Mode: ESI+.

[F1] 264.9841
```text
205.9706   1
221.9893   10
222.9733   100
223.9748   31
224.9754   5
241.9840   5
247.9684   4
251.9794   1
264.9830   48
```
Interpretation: Reads as inorganic or metal-containing ion. Observed at 4497 s.

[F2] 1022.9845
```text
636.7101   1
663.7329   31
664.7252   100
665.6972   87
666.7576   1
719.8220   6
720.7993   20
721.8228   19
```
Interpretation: Best ion formula, uncertain: C65H130NO6+. The selected precursor is its M+2 isotope peak. Observed at 4506 s.

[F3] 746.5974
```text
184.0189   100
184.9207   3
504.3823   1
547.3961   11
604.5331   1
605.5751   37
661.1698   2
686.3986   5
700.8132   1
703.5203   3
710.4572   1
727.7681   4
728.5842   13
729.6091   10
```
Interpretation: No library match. Tentative formulas, best first: C42H84NO7S+ 0.09. Losses from the precursor: H2O to 728.5842, C2H8NO4P to 605.5751. Observed at 4636 s.

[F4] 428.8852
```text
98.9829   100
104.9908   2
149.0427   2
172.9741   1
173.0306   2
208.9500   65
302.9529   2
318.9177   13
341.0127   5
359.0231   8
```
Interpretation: Reads as inorganic or metal-containing ion. Observed at 4858 s.

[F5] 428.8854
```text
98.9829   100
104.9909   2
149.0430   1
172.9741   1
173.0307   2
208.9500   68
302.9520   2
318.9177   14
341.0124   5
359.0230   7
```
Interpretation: Reads as inorganic or metal-containing ion. Observed at 5003 s.

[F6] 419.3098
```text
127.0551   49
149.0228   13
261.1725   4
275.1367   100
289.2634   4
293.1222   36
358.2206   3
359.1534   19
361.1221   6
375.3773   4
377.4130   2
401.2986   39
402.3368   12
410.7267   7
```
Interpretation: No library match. No confident formula. Losses from the precursor: H2O to 401.2986. By mass alone: 127.0551 C10H7+. Observed at 5209 s.

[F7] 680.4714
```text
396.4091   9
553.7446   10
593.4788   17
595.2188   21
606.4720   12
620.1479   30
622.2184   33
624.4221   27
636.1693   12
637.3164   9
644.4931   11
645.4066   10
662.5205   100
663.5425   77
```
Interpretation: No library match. No confident formula. Losses from the precursor: HCl to 644.4931, C2H2O3 to 606.4720. Observed at 5246 s.

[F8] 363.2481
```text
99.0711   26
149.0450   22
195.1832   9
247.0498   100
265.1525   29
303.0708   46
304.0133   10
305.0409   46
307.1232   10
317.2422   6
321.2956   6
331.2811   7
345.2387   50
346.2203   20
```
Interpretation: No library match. No confident formula. Losses from the precursor: NH3 to 346.2203, H2O to 345.2387. Observed at 5293 s.

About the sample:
Sample origin: Homo sapiens
MS platform: LTQ Orbitrap Velos
Material: cultured lung cells, lipid extract
Method: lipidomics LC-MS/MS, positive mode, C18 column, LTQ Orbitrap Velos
Time: 0 h
Strain: Calu-3
Extract: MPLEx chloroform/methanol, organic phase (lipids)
Treatment: mock infection
Dataset: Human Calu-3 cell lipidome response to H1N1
Keywords: omics, lipidomics, H7N9
